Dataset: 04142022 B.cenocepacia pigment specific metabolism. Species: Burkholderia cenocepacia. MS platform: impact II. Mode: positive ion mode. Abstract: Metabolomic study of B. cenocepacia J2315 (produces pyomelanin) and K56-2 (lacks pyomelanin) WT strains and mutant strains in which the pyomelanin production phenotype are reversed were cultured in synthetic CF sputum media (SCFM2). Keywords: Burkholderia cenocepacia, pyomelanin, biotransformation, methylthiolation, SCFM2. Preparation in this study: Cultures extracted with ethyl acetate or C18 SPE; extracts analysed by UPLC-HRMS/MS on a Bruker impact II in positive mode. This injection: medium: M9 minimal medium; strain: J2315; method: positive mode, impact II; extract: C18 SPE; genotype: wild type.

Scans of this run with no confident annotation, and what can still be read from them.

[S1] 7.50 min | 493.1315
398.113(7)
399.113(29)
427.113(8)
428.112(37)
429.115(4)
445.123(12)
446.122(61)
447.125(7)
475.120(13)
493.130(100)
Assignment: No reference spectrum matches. No formula scored well. Mass differences fit H2O to 475.120.

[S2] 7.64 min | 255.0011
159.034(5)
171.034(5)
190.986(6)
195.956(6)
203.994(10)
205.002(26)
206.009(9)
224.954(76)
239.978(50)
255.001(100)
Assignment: Reads as inorganic or metal-containing ion.

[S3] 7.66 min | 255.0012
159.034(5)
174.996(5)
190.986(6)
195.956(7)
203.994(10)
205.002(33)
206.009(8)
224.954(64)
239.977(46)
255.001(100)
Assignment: Reads as inorganic or metal-containing ion.

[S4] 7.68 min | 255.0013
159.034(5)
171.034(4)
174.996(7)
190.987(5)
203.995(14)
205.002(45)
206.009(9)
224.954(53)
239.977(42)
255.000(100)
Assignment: Reads as inorganic or metal-containing ion. This scan alone may not settle the call.

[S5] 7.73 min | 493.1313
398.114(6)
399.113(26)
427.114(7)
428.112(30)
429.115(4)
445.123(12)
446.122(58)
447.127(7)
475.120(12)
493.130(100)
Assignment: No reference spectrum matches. Formula candidates: C22H20F3N4O6+, score 0.48. Mass differences fit H2O to 475.120.

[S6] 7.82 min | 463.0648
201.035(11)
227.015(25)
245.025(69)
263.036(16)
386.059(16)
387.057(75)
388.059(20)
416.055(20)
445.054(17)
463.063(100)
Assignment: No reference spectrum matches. Formula candidates: C23H10F3N4O4+, score 0.27. Mass differences fit H2O to 445.054.

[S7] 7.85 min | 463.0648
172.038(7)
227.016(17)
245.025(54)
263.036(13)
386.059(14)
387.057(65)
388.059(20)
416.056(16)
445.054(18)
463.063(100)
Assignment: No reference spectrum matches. Formula candidates: C23H10F3N4O4+, score 0.21. Mass differences fit H2O to 445.054.

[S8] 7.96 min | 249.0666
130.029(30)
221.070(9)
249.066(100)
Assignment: [M+H]+ of C15H8N2O2; best candidate, uncertain: Tryptanthrin, O=C1c2ccccc2-n2c1nc1ccccc1c2=O.
Ranked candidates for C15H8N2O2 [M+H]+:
- Tryptanthrin, O=C1c2ccccc2-n2c1nc1ccccc1c2=O 0.59
- other 0.41
